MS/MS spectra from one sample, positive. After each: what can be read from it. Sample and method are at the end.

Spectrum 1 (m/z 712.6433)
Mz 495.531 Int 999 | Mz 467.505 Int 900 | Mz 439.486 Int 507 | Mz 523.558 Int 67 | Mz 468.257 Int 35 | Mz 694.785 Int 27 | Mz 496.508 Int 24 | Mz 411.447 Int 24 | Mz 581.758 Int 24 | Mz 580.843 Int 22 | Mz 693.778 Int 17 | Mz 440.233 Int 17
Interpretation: The ion is C43H86NO6+. Class: Glycerolipids. A better scan would help confirm this. Observed at 4043 s.
Peaks: 439.486 = C30H63O+

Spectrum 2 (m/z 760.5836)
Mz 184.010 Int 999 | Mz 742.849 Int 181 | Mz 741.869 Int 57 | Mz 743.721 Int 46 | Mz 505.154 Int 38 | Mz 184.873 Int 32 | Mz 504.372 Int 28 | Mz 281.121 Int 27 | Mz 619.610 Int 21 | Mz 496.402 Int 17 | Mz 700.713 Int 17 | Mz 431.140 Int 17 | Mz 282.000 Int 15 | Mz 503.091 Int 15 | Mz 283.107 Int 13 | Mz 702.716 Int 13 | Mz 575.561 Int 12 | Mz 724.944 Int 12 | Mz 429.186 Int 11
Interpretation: Ion formula probably C42H83NO8P+. A better scan would help confirm this. Observed at 4052 s.

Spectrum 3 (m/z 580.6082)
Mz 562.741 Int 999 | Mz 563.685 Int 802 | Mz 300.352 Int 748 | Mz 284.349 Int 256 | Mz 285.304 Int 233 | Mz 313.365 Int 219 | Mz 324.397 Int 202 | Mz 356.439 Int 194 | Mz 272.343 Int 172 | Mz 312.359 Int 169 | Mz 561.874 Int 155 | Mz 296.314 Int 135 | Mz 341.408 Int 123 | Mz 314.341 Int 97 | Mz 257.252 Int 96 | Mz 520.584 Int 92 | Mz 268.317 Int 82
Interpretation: Likely inorganic or metal-containing ion. A better scan would help confirm this. Observed at 4059 s.

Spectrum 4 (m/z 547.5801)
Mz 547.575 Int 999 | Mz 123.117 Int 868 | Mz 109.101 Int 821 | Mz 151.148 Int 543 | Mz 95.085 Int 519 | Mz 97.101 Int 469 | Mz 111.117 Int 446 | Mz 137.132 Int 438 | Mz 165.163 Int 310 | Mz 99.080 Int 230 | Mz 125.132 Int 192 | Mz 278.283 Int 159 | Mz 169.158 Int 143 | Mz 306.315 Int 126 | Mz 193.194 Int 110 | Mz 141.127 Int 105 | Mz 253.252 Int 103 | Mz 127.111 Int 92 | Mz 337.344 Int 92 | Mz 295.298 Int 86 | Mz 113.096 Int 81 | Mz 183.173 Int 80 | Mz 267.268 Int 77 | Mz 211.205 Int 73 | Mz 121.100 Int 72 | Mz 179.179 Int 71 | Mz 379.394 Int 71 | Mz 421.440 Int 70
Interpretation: Ion formula probably C38H75O+. Observed at 4060 s.
Peaks: 547.575 = C38H75O+ (precursor); 421.440 = C29H57O+; 379.394 = C26H51O+; 337.344 = C23H45O+; 295.298 = C20H39O+; 267.268 = C18H35O+; 253.252 = C17H33O+; 211.205 = C14H27O+; 193.194 = C14H25+; 183.173 = C12H23O+; 179.179 = C13H23+; 169.158 = C11H21O+; 165.163 = C12H21+; 151.148 = C11H19+; 141.127 = C9H17O+; 137.132 = C10H17+; 127.111 = C8H15O+; 125.132 = C9H17+; 123.117 = C9H15+; 121.100 = C9H13+; 113.096 = C7H13O+; 111.117 = C8H15+; 109.101 = C8H13+; 99.080 = C6H11O+; 97.101 = C7H13+; 95.085 = C7H11+

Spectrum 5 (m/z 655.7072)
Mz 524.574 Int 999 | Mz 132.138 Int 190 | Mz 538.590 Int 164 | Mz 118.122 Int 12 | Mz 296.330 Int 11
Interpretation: Likely inorganic or metal-containing ion. Observed at 4062 s.

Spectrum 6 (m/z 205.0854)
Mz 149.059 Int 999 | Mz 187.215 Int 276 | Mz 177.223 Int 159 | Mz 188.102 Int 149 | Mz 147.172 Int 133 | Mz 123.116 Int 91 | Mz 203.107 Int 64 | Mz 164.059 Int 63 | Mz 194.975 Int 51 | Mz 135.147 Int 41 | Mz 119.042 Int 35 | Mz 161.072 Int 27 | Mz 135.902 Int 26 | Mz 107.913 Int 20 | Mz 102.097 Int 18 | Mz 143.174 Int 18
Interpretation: Ion formula probably C12H13O3+. Observed at 4064 s.
Peaks: 149.059 = C9H9O2+ (loss of C3H4O)

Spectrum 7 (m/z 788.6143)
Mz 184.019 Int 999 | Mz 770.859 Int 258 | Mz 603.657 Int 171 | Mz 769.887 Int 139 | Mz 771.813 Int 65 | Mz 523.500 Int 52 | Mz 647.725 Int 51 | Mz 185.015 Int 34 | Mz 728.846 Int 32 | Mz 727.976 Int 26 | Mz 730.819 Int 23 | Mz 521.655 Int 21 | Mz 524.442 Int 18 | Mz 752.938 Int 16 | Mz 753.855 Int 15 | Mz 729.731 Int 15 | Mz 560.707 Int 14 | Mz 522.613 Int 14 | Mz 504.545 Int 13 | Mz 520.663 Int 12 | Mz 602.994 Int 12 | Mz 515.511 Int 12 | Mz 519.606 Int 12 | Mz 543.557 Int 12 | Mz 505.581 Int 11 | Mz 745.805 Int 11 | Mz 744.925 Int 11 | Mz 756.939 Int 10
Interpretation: Ion formula probably C44H87NO8P+. Much of the strong signal is not assigned to this ion. Observed at 4070 s.

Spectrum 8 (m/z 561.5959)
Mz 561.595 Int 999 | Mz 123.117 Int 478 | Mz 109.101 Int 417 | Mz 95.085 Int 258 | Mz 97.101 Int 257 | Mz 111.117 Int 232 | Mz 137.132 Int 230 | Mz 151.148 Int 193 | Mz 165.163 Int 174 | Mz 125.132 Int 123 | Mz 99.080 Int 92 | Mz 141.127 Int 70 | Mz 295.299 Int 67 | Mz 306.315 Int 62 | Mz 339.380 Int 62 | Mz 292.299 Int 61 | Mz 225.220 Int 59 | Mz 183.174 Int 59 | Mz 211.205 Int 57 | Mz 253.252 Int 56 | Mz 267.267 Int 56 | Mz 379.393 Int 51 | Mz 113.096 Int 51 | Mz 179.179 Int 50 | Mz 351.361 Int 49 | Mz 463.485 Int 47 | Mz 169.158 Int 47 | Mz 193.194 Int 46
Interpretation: Ion formula probably C39H77O+. Observed at 4075 s.
Peaks: 561.595 = C39H77O+ (precursor); 463.485 = C32H63O+ (loss of C7H14); 379.393 = C26H51O+; 351.361 = C24H47O+; 295.299 = C20H39O+; 267.267 = C18H35O+; 253.252 = C17H33O+; 225.220 = C15H29O+; 211.205 = C14H27O+; 193.194 = C14H25+; 183.174 = C12H23O+; 179.179 = C13H23+; 169.158 = C11H21O+; 165.163 = C12H21+; 151.148 = C11H19+; 141.127 = C9H17O+; 137.132 = C10H17+; 125.132 = C9H17+; 123.117 = C9H15+; 113.096 = C7H13O+; 111.117 = C8H15+; 109.101 = C8H13+; 99.080 = C6H11O+; 97.101 = C7H13+; 95.085 = C7H11+
Structure candidates for C39H76O [M+H]+, most likely first: nonatriacont-30-en-2-one, CCCCCCCCC=CCCCCCCCCCCCCCCCCCCCCCCCCCCCC(C)=O: 35%; none of these: 65%

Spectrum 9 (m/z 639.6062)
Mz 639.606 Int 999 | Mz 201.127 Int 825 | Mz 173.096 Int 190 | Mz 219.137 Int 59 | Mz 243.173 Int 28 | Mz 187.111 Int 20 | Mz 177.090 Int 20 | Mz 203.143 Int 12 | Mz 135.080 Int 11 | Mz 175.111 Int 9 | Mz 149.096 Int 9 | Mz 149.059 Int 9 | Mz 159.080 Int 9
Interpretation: Candidate ion formulas, none certain: C44H79O2+ 0.87. If right, neutral C44H78O2, [M+H]+. Under C44H79O2+: peaks explained: 219.137 C14H19O2+, 201.127 C14H17O+, 173.096 C12H13O+. Observed at 4076 s.

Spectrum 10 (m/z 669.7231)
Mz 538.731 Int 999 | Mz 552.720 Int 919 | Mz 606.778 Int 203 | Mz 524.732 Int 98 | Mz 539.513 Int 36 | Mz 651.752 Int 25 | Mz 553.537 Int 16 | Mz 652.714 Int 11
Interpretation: Likely inorganic or metal-containing ion. Observed at 4077 s.

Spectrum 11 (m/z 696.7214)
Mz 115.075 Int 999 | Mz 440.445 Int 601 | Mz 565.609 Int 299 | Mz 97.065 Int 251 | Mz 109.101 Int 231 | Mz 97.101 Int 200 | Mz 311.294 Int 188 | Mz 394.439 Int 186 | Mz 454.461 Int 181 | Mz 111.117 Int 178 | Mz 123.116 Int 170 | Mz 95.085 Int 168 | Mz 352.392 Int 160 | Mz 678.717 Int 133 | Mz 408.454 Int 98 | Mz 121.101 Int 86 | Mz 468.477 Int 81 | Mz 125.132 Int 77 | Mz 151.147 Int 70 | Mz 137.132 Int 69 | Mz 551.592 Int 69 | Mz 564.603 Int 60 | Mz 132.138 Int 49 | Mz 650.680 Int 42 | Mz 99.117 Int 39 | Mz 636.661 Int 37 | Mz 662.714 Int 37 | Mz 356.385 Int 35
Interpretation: Small ions: 151.147 C11H19+, 137.132 C10H17+, 125.132 C9H17+, 123.116 C9H15+, 121.101 C9H13+, 111.117 C8H15+, 109.101 C8H13+, 97.101 C7H13+, 95.085 C7H11+. Candidate ion formulas, none certain: C45H94NO3+ 0.48. Observed at 4083 s.

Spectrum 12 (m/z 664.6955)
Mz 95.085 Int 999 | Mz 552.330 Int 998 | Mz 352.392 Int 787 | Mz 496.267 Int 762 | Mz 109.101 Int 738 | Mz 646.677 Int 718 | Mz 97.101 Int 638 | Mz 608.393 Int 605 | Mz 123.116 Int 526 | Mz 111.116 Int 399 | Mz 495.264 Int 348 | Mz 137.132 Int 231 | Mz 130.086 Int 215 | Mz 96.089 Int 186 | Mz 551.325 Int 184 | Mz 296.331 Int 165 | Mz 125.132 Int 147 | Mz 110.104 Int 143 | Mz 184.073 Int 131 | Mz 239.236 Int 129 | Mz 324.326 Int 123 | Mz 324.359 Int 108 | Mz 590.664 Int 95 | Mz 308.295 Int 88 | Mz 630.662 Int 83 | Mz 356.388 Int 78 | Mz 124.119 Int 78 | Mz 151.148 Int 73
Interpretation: Likely formula C44H89NO2 ([M+H]+, ion C44H90NO2+). A better scan would help confirm this. Observed at 4086 s.
Peaks: 356.388 = C23H50NO+; 352.392 = C24H50N+; 324.359 = C22H46N+; 324.326 = C21H42NO+; 308.295 = C20H38NO+; 296.331 = C20H42N+; 239.236 = C16H31O+; 151.148 = C11H19+; 137.132 = C10H17+; 130.086 = C6H12NO2+; 125.132 = C9H17+; 123.116 = C9H15+; 111.116 = C8H15+; 109.101 = C8H13+; 97.101 = C7H13+; 95.085 = C7H11+

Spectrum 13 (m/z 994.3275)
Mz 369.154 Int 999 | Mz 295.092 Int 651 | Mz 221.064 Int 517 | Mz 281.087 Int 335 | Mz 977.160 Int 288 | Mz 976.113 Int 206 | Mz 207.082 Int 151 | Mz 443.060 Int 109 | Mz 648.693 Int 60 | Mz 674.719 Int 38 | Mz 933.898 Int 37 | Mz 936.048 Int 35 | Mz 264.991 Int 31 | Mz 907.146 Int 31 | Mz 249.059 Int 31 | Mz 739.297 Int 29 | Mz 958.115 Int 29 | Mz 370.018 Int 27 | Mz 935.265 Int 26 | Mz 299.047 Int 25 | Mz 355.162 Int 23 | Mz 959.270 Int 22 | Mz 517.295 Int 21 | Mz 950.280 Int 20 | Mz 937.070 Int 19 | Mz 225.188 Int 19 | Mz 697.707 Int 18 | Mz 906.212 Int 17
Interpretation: Likely siloxane background ion. A better scan would help confirm this. Observed at 4089 s.

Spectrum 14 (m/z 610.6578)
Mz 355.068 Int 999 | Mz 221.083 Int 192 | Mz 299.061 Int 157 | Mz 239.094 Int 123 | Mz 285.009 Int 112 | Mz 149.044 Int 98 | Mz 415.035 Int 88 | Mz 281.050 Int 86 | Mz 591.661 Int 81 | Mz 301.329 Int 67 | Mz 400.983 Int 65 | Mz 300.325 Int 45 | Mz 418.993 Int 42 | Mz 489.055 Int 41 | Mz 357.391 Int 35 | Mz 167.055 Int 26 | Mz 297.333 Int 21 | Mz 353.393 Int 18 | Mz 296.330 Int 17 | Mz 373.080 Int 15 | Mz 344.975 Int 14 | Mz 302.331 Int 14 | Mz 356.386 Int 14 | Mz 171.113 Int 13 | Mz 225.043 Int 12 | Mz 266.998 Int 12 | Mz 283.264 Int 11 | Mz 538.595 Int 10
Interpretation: Likely siloxane background ion. Observed at 4091 s.

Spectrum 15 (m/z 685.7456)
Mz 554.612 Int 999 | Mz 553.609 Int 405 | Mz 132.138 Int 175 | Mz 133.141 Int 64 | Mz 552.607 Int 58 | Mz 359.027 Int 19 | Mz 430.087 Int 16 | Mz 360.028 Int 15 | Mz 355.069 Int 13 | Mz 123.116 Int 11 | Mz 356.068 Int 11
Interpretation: Likely inorganic or metal-containing ion. A better scan would help confirm this. Observed at 4094 s.

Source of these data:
Organism or sample type: Homo sapiens
Instrument: LTQ Orbitrap Velos
Preparation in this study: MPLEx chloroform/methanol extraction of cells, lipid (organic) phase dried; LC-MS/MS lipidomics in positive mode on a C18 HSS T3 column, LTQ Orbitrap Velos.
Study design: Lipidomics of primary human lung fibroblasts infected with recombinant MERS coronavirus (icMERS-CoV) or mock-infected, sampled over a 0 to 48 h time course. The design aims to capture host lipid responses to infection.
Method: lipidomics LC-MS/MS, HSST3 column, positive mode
Time: 12 h
Treatment: mock infection (control)
Material: primary lung fibroblasts
Study: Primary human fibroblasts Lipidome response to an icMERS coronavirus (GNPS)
